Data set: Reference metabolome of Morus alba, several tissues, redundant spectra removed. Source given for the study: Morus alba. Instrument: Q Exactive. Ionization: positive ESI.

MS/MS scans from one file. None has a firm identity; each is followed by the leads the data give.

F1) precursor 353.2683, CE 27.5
> (81.0705,100) "C6H9+"
> (67.0550,98) "C5H7+"
> (261.2213,75) "C18H29O+"
> (95.0860,69) "C7H11+"
> (93.0704,53) "C7H9+"
> (79.0549,44) "C6H7+"
> (109.1015,34) "C8H13+"
> (107.0859,32) "C8H11+"
> (121.1013,27) "C9H13+"
> (135.1168,24) "C10H15+"
> (91.0548,22) "C7H7+"
> (131.0856,21) "C10H11+"
> (123.1170,18) "C9H15+"
> (149.1326,18) "C11H17+"
Assignment: A weak lead: MG 18:3, C21H36O4, [M+H]+. Confidence 0.57.

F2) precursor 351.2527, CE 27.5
> (259.2056,100) "C18H27O+"
> (93.0704,74) "C7H9+"
> (79.0549,60) "C6H7+"
> (105.0703,58) "C8H9+"
> (119.0857,58) "C9H11+"
> (91.0547,57) "C7H7+"
> (147.1168,54) "C11H15+"
> (133.1013,50) "C10H13+"
> (81.0706,48) "C6H9+"
> (107.0860,43) "C8H11+"
> (67.0550,43) "C5H7+"
> (351.2529,40) "C21H35O4+ (precursor)"
> (161.1326,38) "C12H17+"
> (135.1169,34) "C10H15+"
Assignment: Likely formula C21H34O4 ([M+H]+, ion C21H35O4+). Confidence 0.93.

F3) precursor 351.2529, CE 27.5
> (259.2058,100) "C18H27O+"
> (93.0705,77) "C7H9+"
> (105.0703,61) "C8H9+"
> (119.0858,59) "C9H11+"
> (81.0705,56) "C6H9+"
> (79.0549,54) "C6H7+"
> (147.1170,54) "C11H15+"
> (67.0551,52) "C5H7+"
> (91.0548,50) "C7H7+"
> (351.2548,49) "C21H35O4+ (precursor)"
> (135.1171,47) "C10H15+"
> (133.1013,46) "C10H13+"
> (107.0860,45) "C8H11+"
> (95.0862,39) "C7H11+"
Assignment: A weak lead: MG 18:4, C21H34O4, [M+H]+. Confidence 0.69.

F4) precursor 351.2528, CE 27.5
> (259.2056,100) "C18H27O+"
> (93.0704,98) "C7H9+"
> (79.0549,77) "C6H7+"
> (81.0705,71) "C6H9+"
> (105.0703,71) "C8H9+"
> (91.0547,69) "C7H7+"
> (119.0858,63) "C9H11+"
> (107.0859,58) "C8H11+"
> (133.1012,56) "C10H13+"
> (147.1168,53) "C11H15+"
> (67.0550,49) "C5H7+"
> (135.1169,47) "C10H15+"
> (121.1015,46) "C9H13+"
> (351.2522,40) "C21H35O4+ (precursor)"
Assignment: Likely formula C21H34O4 ([M+H]+, ion C21H35O4+). Confidence 0.93.

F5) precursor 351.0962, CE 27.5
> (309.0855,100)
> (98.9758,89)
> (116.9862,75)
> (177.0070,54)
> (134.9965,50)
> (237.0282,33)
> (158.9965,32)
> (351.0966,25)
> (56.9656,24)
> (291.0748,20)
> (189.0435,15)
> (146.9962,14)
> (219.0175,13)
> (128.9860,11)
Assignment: Reads as calcium adduct ion (CaC12H23O9+). Confidence 0.72.

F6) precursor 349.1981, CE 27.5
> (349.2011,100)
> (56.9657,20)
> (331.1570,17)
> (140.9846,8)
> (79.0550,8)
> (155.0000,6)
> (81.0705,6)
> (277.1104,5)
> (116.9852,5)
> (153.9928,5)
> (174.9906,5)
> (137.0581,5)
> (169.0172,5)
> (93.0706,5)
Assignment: Small ions: 81.0705 C6H9+.

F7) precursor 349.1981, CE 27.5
> (349.1978,100) "C18H30NaO5+ (precursor)"
> (79.0549,57) "C6H7+"
> (107.0859,55) "C8H11+"
> (105.0702,55) "C8H9+"
> (67.0550,49) "C5H7+"
> (275.2004,48) "C18H27O2+"
> (91.0547,47) "C7H7+"
> (145.1011,43) "C11H13+"
> (93.0704,43) "C7H9+"
> (81.0705,42) "C6H9+"
> (133.1012,33) "C10H13+"
> (55.0551,30) "C4H7+"
> (95.0860,29) "C7H11+"
> (119.0858,28) "C9H11+"
Assignment: Likely formula C18H30O5 ([M+Na]+, ion C18H30NaO5+). Confidence 0.81.

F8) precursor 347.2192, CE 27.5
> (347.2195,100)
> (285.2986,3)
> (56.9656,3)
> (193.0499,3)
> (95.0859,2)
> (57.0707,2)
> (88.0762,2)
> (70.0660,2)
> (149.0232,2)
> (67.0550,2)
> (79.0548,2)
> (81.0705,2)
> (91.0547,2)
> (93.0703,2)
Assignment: Small ions: 95.0859 C7H11+, 93.0703 C7H9+, 91.0547 C7H7+, 88.0762 C4H10NO+, 81.0705 C6H9+, 79.0548 C6H7+. Often a marker: 91.0547 (benzyl or tropylium); isomers are possible.

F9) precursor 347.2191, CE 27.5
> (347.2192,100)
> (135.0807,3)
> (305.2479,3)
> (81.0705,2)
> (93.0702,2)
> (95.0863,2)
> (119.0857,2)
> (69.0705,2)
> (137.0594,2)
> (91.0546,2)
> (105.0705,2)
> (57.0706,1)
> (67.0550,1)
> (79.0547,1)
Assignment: Small ions: 135.0807 C9H11O+, 119.0857 C9H11+, 105.0705 C8H9+, 93.0702 C7H9+, 91.0546 C7H7+, 79.0547 C6H7+. Often a marker: 91.0546 (benzyl or tropylium); isomers are possible.

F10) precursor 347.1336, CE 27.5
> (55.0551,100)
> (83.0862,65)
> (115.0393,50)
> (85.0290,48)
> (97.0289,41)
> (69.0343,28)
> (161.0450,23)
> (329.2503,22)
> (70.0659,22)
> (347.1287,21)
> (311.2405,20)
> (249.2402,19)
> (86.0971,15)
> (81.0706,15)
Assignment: Small ions: 161.0450 C6H9O5+, 115.0393 C5H7O3+, 97.0289 C5H5O2+, 85.0290 C4H5O2+.

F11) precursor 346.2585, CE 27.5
> (346.2589,100) "C18H36NO5+ (precursor)"
> (328.2482,22) "C18H34NO4+"
> (310.2377,18) "C18H32NO3+"
> (248.2373,14) "C17H30N+"
> (250.2167,13) "C16H28NO+"
> (81.0706,9) "C6H9+"
> (93.0704,9) "C7H9+"
> (79.0549,8) "C6H7+"
> (67.0551,8) "C5H7+"
> (114.0917,7) "C6H12NO+"
> (69.0707,6) "C5H9+"
> (95.0861,6) "C7H11+"
> (96.0813,6) "C6H10N+"
> (98.0969,5) "C6H12N+"
Assignment: [M+H]+ of C18H35NO5; a weak lead is CC1NC(CCC(O)CCCCCCC(O)CC(=O)O)CCC1O or something close to it. Class: Fatty Acyls. Confidence 0.50.
Chance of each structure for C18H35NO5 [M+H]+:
- CC1NC(CCC(O)CCCCCCC(O)CC(=O)O)CCC1O: 26%
- not listed: 74%

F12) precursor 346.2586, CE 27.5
> (173.1174,100) "C9H17O3+"
> (109.1018,62) "C8H13+"
> (67.0551,61) "C5H7+"
> (107.0859,26) "C8H11+"
> (275.2009,25) "C18H27O2+"
> (55.0550,21) "C4H7+"
> (91.0549,21) "C7H7+"
> (79.0548,20) "C6H7+"
> (95.0860,20) "C7H11+"
> (125.0962,19) "C8H13O+"
> (155.1069,18) "C9H15O2+"
> (189.1116,16) "C9H17O4+"
> (133.1010,15) "C10H13+"
> (97.1015,14) "C7H13+"
Assignment: Likely formula C18H32O5 ([M+NH4]+, ion C18H36NO5+). Class: Fatty Acyls. Confidence 0.85.

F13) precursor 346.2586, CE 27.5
> (346.2588,100) "C18H36NO5+ (precursor)"
> (310.2373,17) "C18H32NO3+"
> (248.2374,16) "C17H30N+"
> (250.2165,15) "C16H28NO+"
> (328.2481,15) "C18H34NO4+"
> (70.0659,12) "C4H8N+"
> (93.0704,7) "C7H9+"
> (67.0551,7) "C5H7+"
> (81.0706,7) "C6H9+"
> (79.0549,5) "C6H7+"
> (266.2480,5) "C17H32NO+"
> (96.0812,5) "C6H10N+"
> (95.0860,5) "C7H11+"
> (91.0547,3) "C7H7+"
Assignment: [M+H]+ of C18H35NO5; a weak lead is CC1NC(CCC(O)CCCCCCC(O)CC(=O)O)CCC1O or something close to it. Class: Fatty Acyls. Confidence 0.50.
Chance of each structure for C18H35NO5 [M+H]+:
- CC1NC(CCC(O)CCCCCCC(O)CC(=O)O)CCC1O: 26%
- not listed: 74%

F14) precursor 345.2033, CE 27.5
> (345.2034,100) "C19H30NaO4+ (precursor)"
> (276.1335,2) "C14H21NaO4+•"
> (261.1090,2)
> (91.0548,1) "C7H7+"
> (107.0858,1) "C8H11+"
> (133.1011,1) "C10H13+"
> (147.0416,1) "C7H8NaO2+"
> (79.0547,1) "C6H7+"
> (81.0706,1) "C6H9+"
> (119.0855,1) "C9H11+"
> (147.1163,1) "C11H15+"
> (152.0232,1)
> (137.1750,1)
Assignment: Ion formula probably C19H30NaO4+. Confidence 0.81.

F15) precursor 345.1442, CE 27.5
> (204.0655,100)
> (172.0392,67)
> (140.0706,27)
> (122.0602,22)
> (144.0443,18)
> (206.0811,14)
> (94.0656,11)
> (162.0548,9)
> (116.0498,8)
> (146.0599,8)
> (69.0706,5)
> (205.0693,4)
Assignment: Candidate ion formulas, none certain: C18H21N2O5+, score 0.80. Top candidate: [M+H]+ of C18H20N2O5. If C18H21N2O5+: assigned ions: 206.0811 C11H12NO3+, 204.0655 C11H10NO3+, 172.0392 C10H6NO2+, 162.0548 C9H8NO2+, 146.0599 C9H8NO+, 144.0443 C9H6NO+, 140.0706 C7H10NO2+, 122.0602 C7H8NO+, 116.0498 C8H6N+, 94.0656 C6H8N+, 69.0706 C5H9+.

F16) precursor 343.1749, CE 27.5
> (163.1118,100) "C11H15O+"
> (85.0291,38) "C4H5O2+"
> (181.1224,21) "C11H17O2+"
> (69.0343,20) "C4H5O+"
> (95.0497,20) "C6H7O+"
> (145.1012,19) "C11H13+"
> (125.0599,14) "C7H9O2+"
> (93.0705,13) "C7H9+"
> (107.0861,13) "C8H11+"
> (121.1014,12) "C9H13+"
> (97.0288,11) "C5H5O2+"
> (91.0548,10) "C7H7+"
> (81.0706,10) "C6H9+"
> (105.0703,9) "C8H9+"
Assignment: Likely formula C17H26O7 ([M+H]+, ion C17H27O7+). Confidence 0.75.
Chance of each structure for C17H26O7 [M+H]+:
- Jasmolone glucoside, CCC=CCC1=C(C)C(OC2OC(CO)C(O)C(O)C2O)CC1=O: 13%
- not listed: 87%

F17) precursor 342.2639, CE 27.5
> (71.0500,100) "C4H7O+"
> (93.0705,96) "C7H9+"
> (173.1174,88) "C9H17O3+"
> (79.0549,86) "C6H7+"
> (67.0551,72) "C5H7+"
> (121.1015,56) "C9H13+"
> (81.0706,55) "C6H9+"
> (109.1016,50) "C8H13+"
> (95.0860,36) "C7H11+"
> (55.0551,31) "C4H7+"
> (107.0863,23) "C8H11+"
> (91.0546,22) "C7H7+"
> (69.0706,19) "C5H9+"
> (119.0856,16) "C9H11+"
Assignment: Likely formula C19H32O4 ([M+NH4]+, ion C19H36NO4+). Confidence 0.89.

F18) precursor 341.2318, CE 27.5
> (181.1222,100) "C11H17O2+"
> (93.0703,23) "C7H9+"
> (81.0705,19) "C6H9+"
> (67.0550,18) "C5H7+"
> (95.0860,18) "C7H11+"
> (111.0443,17) "C6H7O2+"
> (79.0549,16) "C6H7+"
> (131.0857,16) "C10H11+"
> (97.0288,14) "C5H5O2+"
> (121.1014,14) "C9H13+"
> (121.0649,13) "C8H9O+"
> (71.0863,13) "C5H11+"
> (149.0960,12) "C10H13O+"
> (91.0546,12) "C7H7+"
Assignment: Likely formula C19H32O5 ([M+H]+, ion C19H33O5+). Confidence 0.81.

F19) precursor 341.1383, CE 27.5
> (341.1383,100) "C20H21O5+ (precursor)"
> (285.0757,49) "C16H13O5+"
> (225.0546,34) "C14H9O3+"
> (69.0707,32) "C5H9+"
> (197.0599,24) "C13H9O2+"
> (270.0521,23) "C15H10O5+•"
> (257.0446,21) "C14H9O5+"
> (255.0650,17) "C15H11O4+"
> (281.1172,12) "C18H17O3+"
> (243.0651,12) "C14H11O4+"
> (253.0495,9) "C15H9O4+"
> (254.0571,9) "C15H10O4+•"
> (213.0548,9) "C13H9O3+"
> (169.0651,8) "C12H9O+"
Assignment: Likely formula C20H20O5 ([M+H]+, ion C20H21O5+). Confidence 0.84.
Chance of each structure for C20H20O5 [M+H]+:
- Moracin T, COc1c(O)cc2oc(-c3cc(O)cc(O)c3)cc2c1CC=C(C)C: 7%
- Licocoumarone, COc1c(CC=C(C)C)c(O)cc2oc(-c3ccc(O)cc3O)cc12: 3%
- not listed: 90%

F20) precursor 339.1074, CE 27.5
> (147.0441,100) "C9H7O2+"
> (119.0494,25) "C8H7O+"
> (91.0548,13) "C7H7+"
> (177.0550,5) "C10H9O3+"
Assignment: [M+H]+ of C16H18O8; a weak lead is 4-P-Coumaroylquinic acid, O=C(C=Cc1ccc(O)cc1)OC1C(O)CC(O)(C(=O)O)CC1O or something close to it. Confidence 0.56.
Chance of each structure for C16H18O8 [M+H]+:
- O=C(C=Cc1ccc(O)cc1)OC1CC(O)(C(=O)O)CC(O)C1O: 30%
- 4-P-Coumaroylquinic acid, O=C(C=Cc1ccc(O)cc1)OC1C(O)CC(O)(C(=O)O)CC1O: 12%
- not listed: 58%

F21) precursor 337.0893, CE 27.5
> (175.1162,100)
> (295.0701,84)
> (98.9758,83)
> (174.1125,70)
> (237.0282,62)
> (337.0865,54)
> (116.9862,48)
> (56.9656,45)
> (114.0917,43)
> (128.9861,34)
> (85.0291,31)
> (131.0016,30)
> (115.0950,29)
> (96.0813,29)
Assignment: Small ions: 174.1125 C8H16NO3+, 114.0917 C6H12NO+, 96.0813 C6H10N+.

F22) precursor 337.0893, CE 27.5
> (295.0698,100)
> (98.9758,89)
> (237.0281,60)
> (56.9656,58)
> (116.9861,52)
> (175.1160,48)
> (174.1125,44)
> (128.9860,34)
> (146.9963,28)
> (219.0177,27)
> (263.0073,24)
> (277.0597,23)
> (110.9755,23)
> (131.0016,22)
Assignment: Reads as calcium adduct ion (CaC8H22N2O8Na+). Confidence 0.59.

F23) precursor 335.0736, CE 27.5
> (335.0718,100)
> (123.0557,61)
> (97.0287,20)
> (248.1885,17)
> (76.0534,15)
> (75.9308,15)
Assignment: Small ions: 123.0557 C6H7N2O+, 97.0287 C5H5O2+.

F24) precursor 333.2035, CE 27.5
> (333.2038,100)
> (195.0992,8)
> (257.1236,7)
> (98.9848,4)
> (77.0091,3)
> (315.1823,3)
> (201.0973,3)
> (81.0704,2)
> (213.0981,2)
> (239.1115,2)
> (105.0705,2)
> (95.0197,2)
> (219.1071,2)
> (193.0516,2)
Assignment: Ion formula probably C18H30NaO4+.

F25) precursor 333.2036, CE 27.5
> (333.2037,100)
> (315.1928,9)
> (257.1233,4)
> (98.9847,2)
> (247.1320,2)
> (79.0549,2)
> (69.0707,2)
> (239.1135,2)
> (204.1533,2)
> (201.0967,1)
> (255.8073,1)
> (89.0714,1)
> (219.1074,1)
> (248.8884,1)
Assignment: Ion formula probably C18H30NaO4+.

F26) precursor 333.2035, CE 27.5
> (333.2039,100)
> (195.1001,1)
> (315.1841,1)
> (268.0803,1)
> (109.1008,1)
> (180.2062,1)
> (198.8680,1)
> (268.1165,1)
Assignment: Ion formula probably C18H30NaO4+.

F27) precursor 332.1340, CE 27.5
> (108.0811,100) "C7H10N+"
> (152.0706,79) "C8H10NO2+"
> (332.1340,40) "C14H22NO8+ (precursor)"
> (314.1233,38) "C14H20NO7+"
> (124.0759,19) "C7H10NO+"
> (85.0290,14) "C4H5O2+"
> (136.0758,14) "C8H10NO+"
> (170.0813,13) "C8H12NO3+"
> (134.0601,12) "C8H8NO+"
> (69.0343,9) "C4H5O+"
> (106.0654,6) "C7H8N+"
> (97.0288,5) "C5H5O2+"
> (86.0969,5) "C5H12N+"
> (70.0464,5)
Assignment: [M+H]+ of C14H21NO8; a weak lead is Pyridoxine + O-Hex, Cc1ncc(COC2OC(CO)C(O)C(O)C2O)c(CO)c1O or something close to it. Class: Pyridines and derivatives. Confidence 0.67.
Chance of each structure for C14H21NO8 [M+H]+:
- Pyridoxine + O-Hex, Cc1ncc(COC2OC(CO)C(O)C(O)C2O)c(CO)c1O: 24%
- Cc1ncc(COCC2OC(O)C(O)C(O)C2O)c(CO)c1O: 6%
- Cc1ncc(COC2(CO)OC(CO)C(O)C2O)c(CO)c1O: 4%
- not listed: 66%

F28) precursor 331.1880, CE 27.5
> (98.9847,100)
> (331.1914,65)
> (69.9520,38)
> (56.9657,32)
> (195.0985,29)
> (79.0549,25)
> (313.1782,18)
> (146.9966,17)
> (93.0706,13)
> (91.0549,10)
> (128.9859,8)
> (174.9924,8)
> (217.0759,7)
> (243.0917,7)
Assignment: Neutral losses: H2O to 313.1782. Small ions: 91.0549 C7H7+.

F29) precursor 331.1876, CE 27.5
> (98.9846,100)
> (331.1883,93) "C18H28NaO4+ (precursor)"
> (176.9893,8)
> (145.1011,7) "C11H13+"
> (116.9951,5)
Assignment: Ion formula probably C18H28NaO4+. Confidence 0.78.
